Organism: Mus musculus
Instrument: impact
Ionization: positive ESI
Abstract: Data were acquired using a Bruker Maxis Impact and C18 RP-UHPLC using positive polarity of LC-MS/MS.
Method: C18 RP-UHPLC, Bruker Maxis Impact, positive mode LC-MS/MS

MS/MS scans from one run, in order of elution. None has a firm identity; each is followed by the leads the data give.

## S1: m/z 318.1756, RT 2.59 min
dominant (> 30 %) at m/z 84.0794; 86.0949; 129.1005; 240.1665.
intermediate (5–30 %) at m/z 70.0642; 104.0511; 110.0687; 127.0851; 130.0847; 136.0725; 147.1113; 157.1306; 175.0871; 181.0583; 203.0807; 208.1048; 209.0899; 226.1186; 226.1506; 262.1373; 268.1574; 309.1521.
Fragments with one fitting formula: 70.0642 C4H8N+. Formula: undetermined. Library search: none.

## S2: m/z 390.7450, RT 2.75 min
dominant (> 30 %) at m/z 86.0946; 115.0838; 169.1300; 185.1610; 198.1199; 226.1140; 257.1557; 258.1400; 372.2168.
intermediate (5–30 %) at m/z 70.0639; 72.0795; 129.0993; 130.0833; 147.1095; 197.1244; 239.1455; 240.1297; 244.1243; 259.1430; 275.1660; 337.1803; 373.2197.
Fragments with one fitting formula: 72.0795 C4H10N+, 70.0639 C4H8N+. Formula: undetermined. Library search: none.

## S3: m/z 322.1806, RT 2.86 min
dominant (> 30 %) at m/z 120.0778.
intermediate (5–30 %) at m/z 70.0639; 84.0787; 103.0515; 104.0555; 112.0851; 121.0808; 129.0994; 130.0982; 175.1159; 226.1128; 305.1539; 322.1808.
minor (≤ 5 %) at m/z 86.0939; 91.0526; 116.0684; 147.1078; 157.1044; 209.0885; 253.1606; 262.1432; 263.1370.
Ion C16H24N3O4+, likely [M+H]+ of C16H23N3O4; structure open. This scan alone may not settle the call. (p = 0.78).
Peak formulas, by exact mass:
  130.0982 C5H12N3O+
  103.0515 C3H7N2O2+
  70.0639 C4H8N+

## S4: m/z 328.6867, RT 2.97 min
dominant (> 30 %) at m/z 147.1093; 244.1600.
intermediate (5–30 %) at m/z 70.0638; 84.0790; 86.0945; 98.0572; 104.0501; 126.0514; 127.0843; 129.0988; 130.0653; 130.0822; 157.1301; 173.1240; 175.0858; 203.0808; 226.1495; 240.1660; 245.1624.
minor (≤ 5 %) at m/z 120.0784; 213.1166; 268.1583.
Fragments with one fitting formula: 104.0501 C7H6N+, 70.0638 C4H8N+. Formula: undetermined. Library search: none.

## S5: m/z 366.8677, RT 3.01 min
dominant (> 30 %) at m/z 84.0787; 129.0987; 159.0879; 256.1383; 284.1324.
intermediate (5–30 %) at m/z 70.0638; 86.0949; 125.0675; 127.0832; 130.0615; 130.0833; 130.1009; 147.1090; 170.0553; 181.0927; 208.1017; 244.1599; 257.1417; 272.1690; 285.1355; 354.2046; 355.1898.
Formula: undetermined. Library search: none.

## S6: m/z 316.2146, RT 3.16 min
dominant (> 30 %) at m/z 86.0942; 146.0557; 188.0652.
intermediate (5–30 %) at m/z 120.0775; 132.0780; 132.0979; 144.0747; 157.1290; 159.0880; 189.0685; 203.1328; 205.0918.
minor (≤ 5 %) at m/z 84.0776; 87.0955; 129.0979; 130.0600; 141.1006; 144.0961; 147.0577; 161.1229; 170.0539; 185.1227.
Ion formula C16H30NO5+; adduct and structure open. This scan alone may not settle the call. Some main peaks are unassigned, so the spectrum may be mixed.

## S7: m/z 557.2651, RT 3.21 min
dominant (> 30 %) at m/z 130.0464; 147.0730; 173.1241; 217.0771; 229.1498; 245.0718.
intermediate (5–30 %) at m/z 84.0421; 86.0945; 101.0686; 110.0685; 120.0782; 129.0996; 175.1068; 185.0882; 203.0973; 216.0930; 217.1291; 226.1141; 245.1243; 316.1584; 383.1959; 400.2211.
Formula: undetermined. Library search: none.

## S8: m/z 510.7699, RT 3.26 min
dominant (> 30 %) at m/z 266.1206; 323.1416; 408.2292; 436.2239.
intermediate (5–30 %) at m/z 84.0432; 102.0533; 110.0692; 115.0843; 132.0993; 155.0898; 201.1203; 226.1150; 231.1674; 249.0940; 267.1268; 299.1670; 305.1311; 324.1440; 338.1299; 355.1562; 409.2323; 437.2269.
Formula: undetermined. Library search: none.

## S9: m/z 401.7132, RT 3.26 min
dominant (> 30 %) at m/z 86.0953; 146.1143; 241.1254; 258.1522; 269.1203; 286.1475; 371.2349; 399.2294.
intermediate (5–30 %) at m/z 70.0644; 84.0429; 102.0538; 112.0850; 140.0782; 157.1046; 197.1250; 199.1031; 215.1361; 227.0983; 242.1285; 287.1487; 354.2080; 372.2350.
Fragments with one fitting formula: 102.0538 C4H8NO2+, 86.0953 C5H12N+, 70.0644 C4H8N+. Formula: undetermined. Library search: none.

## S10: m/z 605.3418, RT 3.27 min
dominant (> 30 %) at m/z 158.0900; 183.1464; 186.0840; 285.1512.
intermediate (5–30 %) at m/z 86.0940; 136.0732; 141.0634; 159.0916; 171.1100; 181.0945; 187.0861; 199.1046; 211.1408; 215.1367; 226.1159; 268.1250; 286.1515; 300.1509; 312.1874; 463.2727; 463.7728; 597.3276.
Formula: undetermined. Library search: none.

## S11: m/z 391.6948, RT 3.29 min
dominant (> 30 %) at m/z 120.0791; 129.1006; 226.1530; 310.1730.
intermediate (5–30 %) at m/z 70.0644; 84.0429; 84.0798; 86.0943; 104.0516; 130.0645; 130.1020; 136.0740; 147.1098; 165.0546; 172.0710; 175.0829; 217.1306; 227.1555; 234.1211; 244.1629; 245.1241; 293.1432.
Fragments with one fitting formula: 84.0798 C5H10N+, 70.0644 C4H8N+. Formula: undetermined. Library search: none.

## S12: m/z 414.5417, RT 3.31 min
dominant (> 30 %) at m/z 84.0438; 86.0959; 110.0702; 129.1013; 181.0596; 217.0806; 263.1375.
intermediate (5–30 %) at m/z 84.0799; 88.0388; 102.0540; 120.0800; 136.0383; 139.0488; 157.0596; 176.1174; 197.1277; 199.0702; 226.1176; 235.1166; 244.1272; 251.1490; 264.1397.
Fragments with one fitting formula: 102.0540 C4H8NO2+, 88.0388 C3H6NO2+, 86.0959 C5H12N+, 84.0799 C5H10N+. Formula: undetermined. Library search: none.

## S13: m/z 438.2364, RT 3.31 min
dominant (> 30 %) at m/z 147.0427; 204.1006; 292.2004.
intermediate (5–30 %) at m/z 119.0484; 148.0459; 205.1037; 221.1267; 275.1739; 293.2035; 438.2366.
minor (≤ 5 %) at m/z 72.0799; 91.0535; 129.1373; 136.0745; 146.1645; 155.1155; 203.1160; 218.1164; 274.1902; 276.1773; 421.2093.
Likely Dicoumaroyl Spermidine, O=C(C=Cc1ccc(O)cc1)NCCCCNCCCNC(=O)C=Cc1ccc(O)cc1 (C25H31N3O4, [M+H]+). Likely class: Benzene and substituted derivatives. (p = 0.74).
Peak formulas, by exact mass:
  438.2366 C25H32N3O4+ (precursor)
  292.2004 C16H26N3O2+
  275.1739 C16H23N2O2+
  204.1006 C12H14NO2+ (*CCCNC(=O)C=Cc1ccc(O)cc1)
  119.0484 C8H7O+ (*C=Cc1ccc(O)cc1)
Possible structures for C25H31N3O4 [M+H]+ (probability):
  Dicoumaroyl Spermidine, O=C(C=Cc1ccc(O)cc1)NCCCCNCCCNC(=O)C=Cc1ccc(O)cc1 0.74
  O=C1CC(c2ccc(O)cc2)NCCCN(C(=O)C=Cc2ccc(O)cc2)CCCCN1 0.07
  not listed 0.19

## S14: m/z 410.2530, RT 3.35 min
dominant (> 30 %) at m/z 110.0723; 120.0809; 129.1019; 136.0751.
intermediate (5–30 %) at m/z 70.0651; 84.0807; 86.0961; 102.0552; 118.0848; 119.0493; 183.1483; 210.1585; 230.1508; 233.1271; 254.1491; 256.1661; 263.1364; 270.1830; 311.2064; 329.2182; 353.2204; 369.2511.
Fragments with one fitting formula: 102.0552 C4H8NO2+, 86.0961 C5H12N+, 84.0807 C5H10N+, 70.0651 C4H8N+. Formula: undetermined. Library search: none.

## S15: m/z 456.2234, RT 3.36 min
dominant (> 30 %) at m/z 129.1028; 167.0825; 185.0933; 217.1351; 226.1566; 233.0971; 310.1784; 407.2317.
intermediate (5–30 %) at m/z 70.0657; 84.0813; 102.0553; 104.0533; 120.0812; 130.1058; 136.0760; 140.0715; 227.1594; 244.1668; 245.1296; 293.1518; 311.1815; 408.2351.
Fragments with one fitting formula: 102.0553 C4H8NO2+, 84.0813 C5H10N+, 70.0657 C4H8N+. Formula: undetermined. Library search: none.

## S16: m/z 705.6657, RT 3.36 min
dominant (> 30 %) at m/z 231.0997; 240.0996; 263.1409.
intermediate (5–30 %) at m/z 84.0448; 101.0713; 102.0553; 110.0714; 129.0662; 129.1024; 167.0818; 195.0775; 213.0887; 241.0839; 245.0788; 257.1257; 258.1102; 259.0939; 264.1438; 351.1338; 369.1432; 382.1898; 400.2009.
Fragments with one fitting formula: 102.0553 C4H8NO2+, 101.0713 C4H9N2O+, 84.0448 C4H6NO+. Formula: undetermined. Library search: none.

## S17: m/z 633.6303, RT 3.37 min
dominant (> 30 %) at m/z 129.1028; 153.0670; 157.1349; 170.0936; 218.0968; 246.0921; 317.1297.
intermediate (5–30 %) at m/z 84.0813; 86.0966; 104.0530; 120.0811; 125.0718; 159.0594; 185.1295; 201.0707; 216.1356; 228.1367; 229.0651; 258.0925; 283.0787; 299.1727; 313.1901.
Fragments with one fitting formula: 157.1349 C8H17N2O+, 86.0966 C5H12N+, 84.0813 C5H10N+. Formula: undetermined. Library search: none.

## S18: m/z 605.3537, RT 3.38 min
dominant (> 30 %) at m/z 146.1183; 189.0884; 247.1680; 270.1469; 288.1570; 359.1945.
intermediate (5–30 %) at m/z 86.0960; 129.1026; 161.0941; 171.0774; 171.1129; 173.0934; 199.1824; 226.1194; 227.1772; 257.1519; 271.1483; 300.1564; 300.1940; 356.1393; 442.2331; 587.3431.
Mass differences fit H2O to 587.3431. Fragments with one fitting formula: 86.0960 C5H12N+. Formula: undetermined. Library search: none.

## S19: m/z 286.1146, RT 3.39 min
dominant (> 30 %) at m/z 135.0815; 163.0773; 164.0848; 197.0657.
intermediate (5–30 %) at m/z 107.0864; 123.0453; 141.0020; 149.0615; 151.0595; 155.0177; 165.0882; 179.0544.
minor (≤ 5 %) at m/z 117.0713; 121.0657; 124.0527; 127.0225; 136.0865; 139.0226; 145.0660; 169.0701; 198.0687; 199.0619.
Fragments with one fitting formula: 107.0864 C8H11+. Formula: undetermined. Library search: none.

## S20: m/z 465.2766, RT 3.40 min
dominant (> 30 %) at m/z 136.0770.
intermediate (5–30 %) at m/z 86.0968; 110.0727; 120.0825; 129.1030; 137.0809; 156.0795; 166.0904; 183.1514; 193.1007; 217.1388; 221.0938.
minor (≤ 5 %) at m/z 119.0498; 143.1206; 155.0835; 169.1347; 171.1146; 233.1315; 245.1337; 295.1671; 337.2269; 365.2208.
Fragments with one fitting formula: 136.0770 C8H10NO+, 86.0968 C5H12N+. Formula: undetermined. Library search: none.

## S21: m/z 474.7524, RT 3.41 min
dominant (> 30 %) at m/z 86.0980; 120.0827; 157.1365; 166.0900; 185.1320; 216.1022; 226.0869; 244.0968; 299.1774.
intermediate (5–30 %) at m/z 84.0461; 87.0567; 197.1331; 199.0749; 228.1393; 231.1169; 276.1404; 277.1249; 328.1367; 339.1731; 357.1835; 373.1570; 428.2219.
Fragments with one fitting formula: 87.0567 C3H7N2O+, 86.0980 C5H12N+. Formula: undetermined. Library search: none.

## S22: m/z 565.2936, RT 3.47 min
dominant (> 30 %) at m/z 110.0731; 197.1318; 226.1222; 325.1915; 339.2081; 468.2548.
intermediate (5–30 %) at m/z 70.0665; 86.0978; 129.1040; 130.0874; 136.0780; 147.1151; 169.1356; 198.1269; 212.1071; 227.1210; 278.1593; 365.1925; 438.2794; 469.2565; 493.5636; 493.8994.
Fragments with one fitting formula: 130.0874 C6H12NO2+, 86.0978 C5H12N+, 70.0665 C4H8N+. Formula: undetermined. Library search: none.
